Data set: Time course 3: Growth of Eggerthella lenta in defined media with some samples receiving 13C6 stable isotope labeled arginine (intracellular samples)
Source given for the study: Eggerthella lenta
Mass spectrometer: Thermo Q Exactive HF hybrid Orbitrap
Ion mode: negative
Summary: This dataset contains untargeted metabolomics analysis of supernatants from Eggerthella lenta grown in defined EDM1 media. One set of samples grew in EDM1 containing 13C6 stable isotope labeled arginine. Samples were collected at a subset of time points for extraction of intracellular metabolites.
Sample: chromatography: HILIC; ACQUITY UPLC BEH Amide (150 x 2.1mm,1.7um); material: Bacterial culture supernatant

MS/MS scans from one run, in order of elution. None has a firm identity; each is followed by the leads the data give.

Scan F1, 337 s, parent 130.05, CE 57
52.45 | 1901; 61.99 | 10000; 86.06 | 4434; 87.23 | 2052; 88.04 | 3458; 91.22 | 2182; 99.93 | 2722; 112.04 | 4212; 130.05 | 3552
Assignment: The ion is C5H8NO3-. This scan alone may not settle the call. The spectrum may be mixed.

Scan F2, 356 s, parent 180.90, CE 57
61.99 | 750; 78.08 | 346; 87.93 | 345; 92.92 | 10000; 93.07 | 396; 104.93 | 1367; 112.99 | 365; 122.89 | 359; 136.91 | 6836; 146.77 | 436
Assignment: Reads as inorganic or metal-containing ion. This scan alone may not settle the call.

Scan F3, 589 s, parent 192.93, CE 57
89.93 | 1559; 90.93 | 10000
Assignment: Reads as inorganic or metal-containing ion. This scan alone may not settle the call.

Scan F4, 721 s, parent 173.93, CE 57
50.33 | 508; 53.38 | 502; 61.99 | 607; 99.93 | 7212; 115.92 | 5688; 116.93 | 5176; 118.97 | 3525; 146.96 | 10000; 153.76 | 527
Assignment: Reads as inorganic or metal-containing ion. This scan alone may not settle the call.
